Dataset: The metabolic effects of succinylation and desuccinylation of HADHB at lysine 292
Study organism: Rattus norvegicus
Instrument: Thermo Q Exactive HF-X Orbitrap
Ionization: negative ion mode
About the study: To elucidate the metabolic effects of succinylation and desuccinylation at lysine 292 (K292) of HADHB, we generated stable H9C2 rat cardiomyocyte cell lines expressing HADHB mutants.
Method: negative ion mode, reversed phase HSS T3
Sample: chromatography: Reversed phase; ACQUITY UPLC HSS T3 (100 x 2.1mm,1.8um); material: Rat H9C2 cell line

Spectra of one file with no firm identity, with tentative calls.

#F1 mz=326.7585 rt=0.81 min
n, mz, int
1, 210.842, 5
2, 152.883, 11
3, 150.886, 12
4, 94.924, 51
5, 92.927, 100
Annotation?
Likely inorganic or metal-containing ion. (p = 0.80)

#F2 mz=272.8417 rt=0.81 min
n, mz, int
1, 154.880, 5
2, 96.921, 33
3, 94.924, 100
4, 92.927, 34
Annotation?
Likely inorganic or metal-containing ion. (p = 0.80)

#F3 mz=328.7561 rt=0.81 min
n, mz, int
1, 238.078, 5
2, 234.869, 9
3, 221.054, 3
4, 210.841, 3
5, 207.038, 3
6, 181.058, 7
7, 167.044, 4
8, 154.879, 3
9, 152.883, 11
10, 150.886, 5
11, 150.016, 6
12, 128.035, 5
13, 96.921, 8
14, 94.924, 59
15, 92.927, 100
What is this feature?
Likely inorganic or metal-containing ion. (p = 0.80)

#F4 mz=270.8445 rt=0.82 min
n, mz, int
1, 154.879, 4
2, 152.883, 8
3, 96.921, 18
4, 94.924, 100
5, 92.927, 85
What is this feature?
Likely inorganic or metal-containing ion. (p = 0.80)

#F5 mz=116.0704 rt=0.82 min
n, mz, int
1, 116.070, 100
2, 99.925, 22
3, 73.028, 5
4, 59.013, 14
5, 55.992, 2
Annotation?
Ion formula C5H10NO2-; adduct and structure open.

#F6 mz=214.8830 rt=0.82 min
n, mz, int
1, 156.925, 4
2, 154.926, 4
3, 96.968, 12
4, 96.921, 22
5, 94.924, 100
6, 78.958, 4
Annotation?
Likely inorganic or metal-containing ion. (p = 0.80)

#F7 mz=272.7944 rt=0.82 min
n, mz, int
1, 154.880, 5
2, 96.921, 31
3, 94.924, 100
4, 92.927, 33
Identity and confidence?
Likely inorganic or metal-containing ion. (p = 0.80)

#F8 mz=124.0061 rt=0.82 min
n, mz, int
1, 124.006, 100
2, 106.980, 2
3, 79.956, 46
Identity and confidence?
Likely inorganic or metal-containing ion. (p = 0.80)

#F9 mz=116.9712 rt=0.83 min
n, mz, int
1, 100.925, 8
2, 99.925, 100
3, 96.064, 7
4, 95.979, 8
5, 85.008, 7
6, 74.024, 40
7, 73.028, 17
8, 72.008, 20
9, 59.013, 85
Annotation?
No confident formula. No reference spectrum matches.

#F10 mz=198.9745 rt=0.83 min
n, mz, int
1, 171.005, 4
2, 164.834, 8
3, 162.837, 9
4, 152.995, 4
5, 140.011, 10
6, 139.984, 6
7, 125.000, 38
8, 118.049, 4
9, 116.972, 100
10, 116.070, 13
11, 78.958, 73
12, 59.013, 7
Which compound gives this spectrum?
No confident formula. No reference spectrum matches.

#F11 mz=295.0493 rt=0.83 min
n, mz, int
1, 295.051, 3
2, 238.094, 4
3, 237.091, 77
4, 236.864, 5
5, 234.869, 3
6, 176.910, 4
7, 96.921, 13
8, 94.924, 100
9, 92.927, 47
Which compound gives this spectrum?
Likely inorganic or metal-containing ion. (p = 0.80)

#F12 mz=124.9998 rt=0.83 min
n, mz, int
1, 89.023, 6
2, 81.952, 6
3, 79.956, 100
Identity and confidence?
Likely inorganic or metal-containing ion. (p = 0.80)

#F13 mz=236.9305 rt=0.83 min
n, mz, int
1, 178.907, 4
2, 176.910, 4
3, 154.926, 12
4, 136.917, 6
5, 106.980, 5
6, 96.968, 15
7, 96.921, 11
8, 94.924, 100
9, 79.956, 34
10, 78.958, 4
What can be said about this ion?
Likely inorganic or metal-containing ion. (p = 0.80)

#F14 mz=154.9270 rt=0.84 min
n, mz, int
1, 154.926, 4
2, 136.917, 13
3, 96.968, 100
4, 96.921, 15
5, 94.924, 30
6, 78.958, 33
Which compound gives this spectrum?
Likely inorganic or metal-containing ion. (p = 0.80)

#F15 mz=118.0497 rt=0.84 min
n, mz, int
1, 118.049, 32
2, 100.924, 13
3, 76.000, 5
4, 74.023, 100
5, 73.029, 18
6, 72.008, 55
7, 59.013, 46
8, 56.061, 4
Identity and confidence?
Ion C4H8NO3-, likely [M-H]- of C4H9NO3; structure open. (p = 0.90).
Annotated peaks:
59.013 C2H3O2-
72.008 C2H2NO2-
73.029 C3H5O2-
74.023 C2H4NO2-
118.049 C4H8NO3- (precursor)
Ranked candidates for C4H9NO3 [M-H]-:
threonine, CC(O)C(N)C(=O)O, p=44%
O-methylserine, COCC(N)C(=O)O, p=15%
1-nitrosobutane-2,3-diol, CC(O)C(O)CN=O, p=3%
other, p=38%

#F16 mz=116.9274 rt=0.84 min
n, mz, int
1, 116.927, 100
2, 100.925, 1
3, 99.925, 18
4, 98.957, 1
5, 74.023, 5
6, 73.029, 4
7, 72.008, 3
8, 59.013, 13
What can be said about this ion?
No confident formula. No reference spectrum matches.

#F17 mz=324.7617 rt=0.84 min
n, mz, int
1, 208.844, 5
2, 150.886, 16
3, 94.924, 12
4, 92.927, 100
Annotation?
Likely inorganic or metal-containing ion. (p = 0.80)

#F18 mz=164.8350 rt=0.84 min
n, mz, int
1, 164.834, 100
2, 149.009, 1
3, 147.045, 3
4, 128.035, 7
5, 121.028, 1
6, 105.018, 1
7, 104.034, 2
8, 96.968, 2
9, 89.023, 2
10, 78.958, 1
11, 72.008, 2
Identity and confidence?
No confident formula. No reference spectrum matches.

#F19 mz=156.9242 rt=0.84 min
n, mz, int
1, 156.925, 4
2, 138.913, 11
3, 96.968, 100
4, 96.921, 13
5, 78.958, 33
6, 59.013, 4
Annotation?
Likely inorganic or metal-containing ion. (p = 0.80)

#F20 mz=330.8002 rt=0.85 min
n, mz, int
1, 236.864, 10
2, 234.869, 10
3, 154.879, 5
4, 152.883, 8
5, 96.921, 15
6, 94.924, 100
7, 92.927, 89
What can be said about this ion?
Likely inorganic or metal-containing ion. (p = 0.80)

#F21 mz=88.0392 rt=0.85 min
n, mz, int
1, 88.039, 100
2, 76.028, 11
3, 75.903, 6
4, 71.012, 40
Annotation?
Ion C3H6NO2-, likely [M-H]- of C3H7NO2; structure open. (p = 0.90).
Annotated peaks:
71.012 C3H3O2-
88.039 C3H6NO2- (precursor)

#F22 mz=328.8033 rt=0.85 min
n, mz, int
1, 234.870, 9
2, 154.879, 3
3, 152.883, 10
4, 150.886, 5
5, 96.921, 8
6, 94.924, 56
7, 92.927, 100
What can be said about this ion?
Likely inorganic or metal-containing ion. (p = 0.80)

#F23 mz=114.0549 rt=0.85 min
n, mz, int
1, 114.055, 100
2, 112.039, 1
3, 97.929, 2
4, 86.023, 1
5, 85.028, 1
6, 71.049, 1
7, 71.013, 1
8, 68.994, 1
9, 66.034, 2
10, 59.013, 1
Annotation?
Ion C5H8NO2-, likely [M-H]- of C5H9NO2; structure open. This scan alone may not settle the call. (p = 0.73).
Annotated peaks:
59.013 C2H3O2-
66.034 C4H4N-
71.013 C3H3O2-
71.049 C4H7O-
85.028 C4H5O2-
86.023 C3H4NO2-
114.055 C5H8NO2- (precursor)
Ranked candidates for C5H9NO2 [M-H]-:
Proline, O=C(O)C1CCCN1, p=16%
Allylglycine, C=CCC(N)C(=O)O, p=4%
other, p=80%

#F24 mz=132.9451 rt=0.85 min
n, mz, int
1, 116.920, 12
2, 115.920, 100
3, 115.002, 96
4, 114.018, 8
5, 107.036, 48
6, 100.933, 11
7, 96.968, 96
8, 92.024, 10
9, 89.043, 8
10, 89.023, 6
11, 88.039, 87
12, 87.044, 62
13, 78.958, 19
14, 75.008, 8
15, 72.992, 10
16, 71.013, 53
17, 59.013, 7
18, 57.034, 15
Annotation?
Likely inorganic or metal-containing ion. This scan alone may not settle the call. (p = 0.75)

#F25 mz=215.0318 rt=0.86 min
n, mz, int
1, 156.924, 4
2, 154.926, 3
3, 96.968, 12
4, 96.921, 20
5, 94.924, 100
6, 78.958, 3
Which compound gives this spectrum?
Likely inorganic or metal-containing ion. (p = 0.80)
